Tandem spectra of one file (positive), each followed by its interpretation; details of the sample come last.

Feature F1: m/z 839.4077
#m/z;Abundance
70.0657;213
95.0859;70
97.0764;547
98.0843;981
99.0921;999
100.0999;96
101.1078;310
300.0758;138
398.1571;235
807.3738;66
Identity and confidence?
[M+H]+ of C43H58N4O13; a weak lead is COC1C=COC2(C)Oc3c(C)c(O)c4c(O)c(c(C=NN5CCN(C)CC5)c(O)c4c3C2=O)NC(=O)C(CO)=CC=CC(C)C(O)C(C)C(O)C(C)C(OC(C)=O)C1C or something close to it. RT 8.0 min.
Peak assignments: 70.0657: C4H8N+; 95.0859: C7H11+; 97.0764: C5H9N2+; 99.0921: C5H11N2+; 101.1078: C5H13N2+; 398.1571: C17H24N3O8+

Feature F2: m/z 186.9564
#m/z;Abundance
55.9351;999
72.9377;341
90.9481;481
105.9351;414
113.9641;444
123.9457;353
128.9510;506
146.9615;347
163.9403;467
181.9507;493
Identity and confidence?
Reads as inorganic or metal-containing ion. RT 8.2 min.

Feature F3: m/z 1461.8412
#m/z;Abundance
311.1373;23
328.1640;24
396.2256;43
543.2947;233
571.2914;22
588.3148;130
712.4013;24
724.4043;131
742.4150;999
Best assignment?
Ion formula probably C80H114N10NaO14+. Some main peaks are unassigned, so the spectrum may be mixed. RT 7.7 min.

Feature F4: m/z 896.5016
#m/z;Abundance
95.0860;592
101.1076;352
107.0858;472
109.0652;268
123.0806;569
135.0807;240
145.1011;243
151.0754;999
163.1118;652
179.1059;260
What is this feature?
Fragments with one fitting formula: 163.1118 C11H15O+, 145.1011 C11H13+, 135.0807 C9H11O+, 123.0806 C8H11O+, 109.0652 C7H9O+, 107.0858 C8H11+, 101.1076 C5H13N2+, 95.0860 C7H11+. RT 7.7 min.

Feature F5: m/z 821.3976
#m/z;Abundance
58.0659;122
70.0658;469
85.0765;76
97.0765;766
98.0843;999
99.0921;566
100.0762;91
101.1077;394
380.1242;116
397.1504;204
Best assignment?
[M+H]+ of C43H56N4O12; best candidate, uncertain: COC1C=COC2(C)Oc3c(C)c(O)c4c(c3C2=O)C(=O)C(C=NN2CCN(C)CC2)=C(NC(=O)C(C)=CC=CC(C)C(O)C(C)C(O)C(C)C(OC(C)=O)C1C)C4=O. Likely class: Naphthofurans. RT 7.6 min.
Peak assignments: 58.0659: C3H8N+; 70.0658: C4H8N+; 85.0765: C4H9N2+; 97.0765: C5H9N2+; 99.0921: C5H11N2+; 100.0762: C5H10NO+; 101.1077: C5H13N2+; 380.1242: C20H18N3O5+
Candidates for C43H56N4O12 [M+H]+, with the chance of each: COC1C=COC2(C)Oc3c(C)c(O)c4c(c3C2=O)C(=O)C(C=NN2CCN(C)CC2)=C(NC(=O)C(C)=CC=CC(C)C(O)C(C)C(O)C(C)C(OC(C)=O)C1C)C4=O 0.65; other 0.35

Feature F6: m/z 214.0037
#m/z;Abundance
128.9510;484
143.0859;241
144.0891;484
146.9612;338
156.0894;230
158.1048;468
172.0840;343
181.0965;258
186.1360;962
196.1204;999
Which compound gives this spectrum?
Reads as inorganic or metal-containing ion. A better scan would help confirm this. RT 7.8 min.

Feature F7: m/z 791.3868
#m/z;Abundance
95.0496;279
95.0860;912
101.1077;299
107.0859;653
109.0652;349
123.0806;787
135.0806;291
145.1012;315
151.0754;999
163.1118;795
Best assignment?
[M+H]+ of C42H54N4O11; a weak lead is COC1C=COC2(C)Oc3c(C)c(O)c4c(O)c(c5c(c4c3C2=O)=NC2(CCNCC2)N=5)NC(=O)C(C)=CC=CC(C)C(O)C(C)C(O)C(C)C(OC(C)=O)C1C or something close to it. RT 7.7 min.
Peak assignments: 95.0496: C6H7O+; 95.0860: C7H11+; 101.1077: C5H13N2+; 107.0859: C8H11+; 109.0652: C7H9O+; 123.0806: C8H11O+; 135.0806: C9H11O+; 145.1012: C11H13+; 151.0754: C9H11O2+; 163.1118: C11H15O+

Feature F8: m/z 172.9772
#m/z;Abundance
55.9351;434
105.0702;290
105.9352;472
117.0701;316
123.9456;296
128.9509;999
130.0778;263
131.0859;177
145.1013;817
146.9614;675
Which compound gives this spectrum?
Likely iron adduct ion: FeC4H7NO3+. RT 7.8 min.

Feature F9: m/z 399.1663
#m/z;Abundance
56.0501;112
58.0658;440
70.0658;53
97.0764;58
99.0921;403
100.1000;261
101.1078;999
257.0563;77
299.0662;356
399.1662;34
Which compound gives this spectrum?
Fragments with one fitting formula: 101.1078 C5H13N2+, 99.0921 C5H11N2+, 97.0764 C5H9N2+. RT 7.7 min.

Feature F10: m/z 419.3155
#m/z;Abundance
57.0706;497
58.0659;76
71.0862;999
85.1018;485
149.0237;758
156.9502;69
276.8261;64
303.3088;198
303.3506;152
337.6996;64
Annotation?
C26H43O4+; most likely C26H42O4 as [M+H]+. No structure assigned. Likely class: Benzene and substituted derivatives. RT 7.7 min.
Peak assignments: 57.0706: C4H9+; 71.0862: C5H11+; 85.1018: C6H13+; 149.0237: C8H5O3+
Candidates for C26H42O4 [M+H]+, with the chance of each: Diisononyl phthalate, CC(C)CCCCCCOC(=O)c1ccccc1C(=O)OCCCCCCC(C)C 0.30; Bis(3,5,5-trimethylhexyl) phthalate, CC(CCOC(=O)c1ccccc1C(=O)OCCC(C)CC(C)(C)C)CC(C)(C)C 0.05; bis(2,4-dimethylheptyl) benzene-1,2-dicarboxylate, CCCC(C)CC(C)COC(=O)c1ccccc1C(=O)OCC(C)CC(C)CCC 0.03; other 0.62

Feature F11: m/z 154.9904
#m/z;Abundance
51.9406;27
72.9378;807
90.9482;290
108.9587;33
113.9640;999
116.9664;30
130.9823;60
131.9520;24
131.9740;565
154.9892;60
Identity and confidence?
Reads as inorganic or metal-containing ion. RT 8.1 min.

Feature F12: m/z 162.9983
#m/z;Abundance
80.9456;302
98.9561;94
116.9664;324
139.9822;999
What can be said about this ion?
Reads as inorganic or metal-containing ion. RT 7.9 min.

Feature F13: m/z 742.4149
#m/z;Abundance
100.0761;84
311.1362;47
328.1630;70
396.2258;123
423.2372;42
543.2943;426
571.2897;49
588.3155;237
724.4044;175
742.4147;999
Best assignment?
[M+Na]+ of C40H57N5O7; probably Carfilzomib, CC(C)CC(NC(=O)C(CCc1ccccc1)NC(=O)CN1CCOCC1)C(=O)NC(Cc1ccccc1)C(=O)NC(CC(C)C)C(=O)C1(C)CO1 or a near isomer. RT 7.7 min.
Peak assignments: 100.0761: C5H10NO+; 328.1630: C16H23N3NaO3+; 543.2943: C30H40N4NaO4+ (C10H17NO3 lost); 571.2897: C31H40N4NaO5+ (C9H17NO2 lost); 588.3155: C31H43N5NaO5+ (C9H14O2 lost); 724.4044: C40H55N5NaO6+ (H2O lost); 742.4147: C40H57N5NaO7+ precursor
Candidates for C40H57N5O7 [M+Na]+, with the chance of each: Carfilzomib, CC(C)CC(NC(=O)C(CCc1ccccc1)NC(=O)CN1CCOCC1)C(=O)NC(Cc1ccccc1)C(=O)NC(CC(C)C)C(=O)C1(C)CO1 0.75; other 0.25

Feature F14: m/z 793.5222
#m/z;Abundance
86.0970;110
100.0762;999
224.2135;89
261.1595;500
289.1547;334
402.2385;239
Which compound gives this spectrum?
Ion formula probably C44H69N6O7+. Likely class: Carboxylic acids and derivatives. RT 7.6 min.
Peak assignments: 86.0970: C5H12N+; 100.0762: C5H10NO+; 261.1595: C15H21N2O2+; 289.1547: C16H21N2O3+; 402.2385: C22H32N3O4+

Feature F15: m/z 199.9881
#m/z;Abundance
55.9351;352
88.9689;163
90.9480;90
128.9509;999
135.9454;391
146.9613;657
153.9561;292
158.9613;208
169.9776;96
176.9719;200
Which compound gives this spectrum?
Reads as inorganic or metal-containing ion. RT 8.2 min.

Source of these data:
Instrument: Q Exactive HF
Study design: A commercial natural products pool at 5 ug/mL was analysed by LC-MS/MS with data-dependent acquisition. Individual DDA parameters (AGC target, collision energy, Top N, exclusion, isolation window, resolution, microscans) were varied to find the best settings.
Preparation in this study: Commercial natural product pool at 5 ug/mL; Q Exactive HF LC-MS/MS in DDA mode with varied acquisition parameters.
Sample: dose: 5 ug/mL; method: DDA, microscans 4; material: commercial natural products pool
Title: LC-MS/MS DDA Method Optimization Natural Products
Tags: Natural compounds, Parameters, DDA
